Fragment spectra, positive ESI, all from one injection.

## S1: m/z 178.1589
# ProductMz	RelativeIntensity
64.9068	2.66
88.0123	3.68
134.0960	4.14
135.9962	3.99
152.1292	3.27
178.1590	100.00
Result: Ion C12H20N+, likely [M+H]+ of C12H19N; structure open. tR 11.1 min.

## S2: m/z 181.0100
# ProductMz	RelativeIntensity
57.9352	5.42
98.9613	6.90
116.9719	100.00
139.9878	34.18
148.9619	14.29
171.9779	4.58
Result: Likely inorganic or metal-containing ion. (p = 0.80). tR 10.9 min.

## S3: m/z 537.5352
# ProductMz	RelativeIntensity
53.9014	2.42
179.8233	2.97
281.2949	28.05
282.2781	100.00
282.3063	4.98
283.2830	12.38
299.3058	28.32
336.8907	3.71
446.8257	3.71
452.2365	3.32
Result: [M+H]+ of C34H68N2O2; a weak lead is N-[2-(hexadecanoylamino)ethyl]hexadecanamide, CCCCCCCCCCCCCCCC(=O)NCCNC(=O)CCCCCCCCCCCCCCC or something close to it. (p = 0.68). tR 11.4 min.
Peak assignments: m/z 299.3058 C18H39N2O+ | m/z 282.2781 C18H36NO+ | m/z 281.2949 C18H37N2+
Structure candidates for C34H68N2O2 [M+H]+, most likely first: N-[2-(hexadecanoylamino)ethyl]hexadecanamide, CCCCCCCCCCCCCCCC(=O)NCCNC(=O)CCCCCCCCCCCCCCC 68% | something else 32%

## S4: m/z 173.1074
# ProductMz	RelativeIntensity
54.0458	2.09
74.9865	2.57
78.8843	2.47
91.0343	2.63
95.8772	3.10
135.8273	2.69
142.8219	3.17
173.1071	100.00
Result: Best ion formula, uncertain: C11H13N2+. tR 11.0 min.

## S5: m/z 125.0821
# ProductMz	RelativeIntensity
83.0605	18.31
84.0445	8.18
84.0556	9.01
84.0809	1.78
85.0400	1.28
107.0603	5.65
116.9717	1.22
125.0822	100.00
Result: Best ion formula, uncertain: C5H9N4+. (p = 0.88). tR 11.7 min.
Peak assignments: m/z 125.0822 precursor | m/z 84.0556 C3H6N3+ loss of C2H3N | m/z 83.0605 C4H7N2+ loss of CH2N2

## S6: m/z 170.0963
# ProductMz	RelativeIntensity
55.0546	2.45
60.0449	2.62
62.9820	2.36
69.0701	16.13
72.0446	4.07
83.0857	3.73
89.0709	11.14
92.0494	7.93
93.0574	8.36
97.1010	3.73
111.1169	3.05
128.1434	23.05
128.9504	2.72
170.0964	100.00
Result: Composition C12H12N+; not identified further. tR 11.7 min.

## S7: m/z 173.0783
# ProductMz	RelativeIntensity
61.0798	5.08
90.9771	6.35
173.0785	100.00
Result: Likely inorganic or metal-containing ion. This scan alone may not settle the call. (p = 0.76). tR 11.7 min.

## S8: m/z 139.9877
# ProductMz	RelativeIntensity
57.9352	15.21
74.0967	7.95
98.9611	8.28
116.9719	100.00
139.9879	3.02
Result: Likely inorganic or metal-containing ion. (p = 0.80). tR 11.1 min.

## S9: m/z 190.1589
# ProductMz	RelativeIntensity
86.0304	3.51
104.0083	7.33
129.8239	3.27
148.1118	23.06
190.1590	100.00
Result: Ion C13H20N+, likely [M+H]+ of C13H19N; structure open. (p = 0.79). tR 11.7 min.
Peak assignments: m/z 190.1590 precursor | m/z 148.1118 C10H14N+ loss of C3H6

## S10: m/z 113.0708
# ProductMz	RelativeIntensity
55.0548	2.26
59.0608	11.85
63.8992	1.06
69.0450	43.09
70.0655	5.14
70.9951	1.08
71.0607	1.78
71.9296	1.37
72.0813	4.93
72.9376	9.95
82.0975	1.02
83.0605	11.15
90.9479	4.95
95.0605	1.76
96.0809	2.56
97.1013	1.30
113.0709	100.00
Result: Ion C5H9N2O+, likely [M+H]+ of C5H8N2O; structure open. (p = 0.90). tR 11.8 min.
Peak assignments: m/z 113.0709 precursor | m/z 95.0605 C5H7N2+ loss of H2O | m/z 83.0605 C4H7N2+ loss of CH2O | m/z 71.0607 C3H7N2+ loss of C2H2O | m/z 70.0655 C4H8N+ loss of HNCO | m/z 69.0450 C3H5N2+ loss of C2H4O | m/z 59.0608 C2H7N2+ loss of C3H2O | m/z 55.0548 C4H7+ loss of CH2N2O
Structure candidates for C5H8N2O [M+H]+, most likely first: OCCn1ccnc1 18% | something else 82%

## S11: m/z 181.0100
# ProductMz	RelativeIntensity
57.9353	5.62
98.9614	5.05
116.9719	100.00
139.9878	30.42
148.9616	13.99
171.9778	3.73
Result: Likely inorganic or metal-containing ion. (p = 0.80). tR 11.5 min.

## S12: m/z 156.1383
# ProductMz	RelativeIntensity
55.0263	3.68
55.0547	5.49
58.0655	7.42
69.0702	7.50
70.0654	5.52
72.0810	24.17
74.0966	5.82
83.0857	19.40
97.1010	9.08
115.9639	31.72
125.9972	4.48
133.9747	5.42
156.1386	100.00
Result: Ion C9H18NO+, likely [M+H]+ of C9H17NO; structure open. (p = 0.85). tR 11.8 min.
Peak assignments: m/z 156.1386 precursor | m/z 97.1010 C7H13+ loss of C2H5NO | m/z 83.0857 C6H11+ loss of C3H7NO | m/z 74.0966 C4H12N+ loss of C5H6O | m/z 72.0810 C4H10N+ loss of C5H8O | m/z 70.0654 C4H8N+ loss of C5H10O | m/z 69.0702 C5H9+ loss of C4H9NO | m/z 58.0655 C3H8N+ loss of C6H10O | m/z 55.0547 C4H7+

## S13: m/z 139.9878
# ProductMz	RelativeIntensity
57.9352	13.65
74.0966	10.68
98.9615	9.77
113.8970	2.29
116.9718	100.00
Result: Likely inorganic or metal-containing ion. This scan alone may not settle the call. (p = 0.78). tR 11.4 min.

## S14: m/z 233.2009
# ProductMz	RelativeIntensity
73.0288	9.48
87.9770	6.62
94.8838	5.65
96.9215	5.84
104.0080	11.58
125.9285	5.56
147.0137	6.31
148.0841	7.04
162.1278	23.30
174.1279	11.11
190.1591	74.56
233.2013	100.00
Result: Ion C15H25N2+, likely [M+H]+ of C15H24N2; structure open. This scan alone may not settle the call. (p = 0.82). tR 11.8 min.
Peak assignments: m/z 233.2013 precursor | m/z 190.1591 C13H20N+ loss of C2H5N | m/z 174.1279 C12H16N+ loss of C3H9N | m/z 162.1278 C11H16N+ loss of C4H9N

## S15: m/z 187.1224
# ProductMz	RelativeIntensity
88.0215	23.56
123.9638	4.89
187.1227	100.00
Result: Best ion formula, uncertain: C12H15N2+. This scan alone may not settle the call. tR 11.7 min.

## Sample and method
Organism or sample type: Rattus norvegicus
Mass spectrometer: Q Exactive
Study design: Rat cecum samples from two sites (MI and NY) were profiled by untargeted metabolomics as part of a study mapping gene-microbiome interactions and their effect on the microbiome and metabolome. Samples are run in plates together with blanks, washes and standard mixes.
Material: cecum
Setting: site NY
Extract: 50% MeOH
Method: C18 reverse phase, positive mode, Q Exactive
Dataset: CMI - SEED - Cecum Metabolomics
Accession: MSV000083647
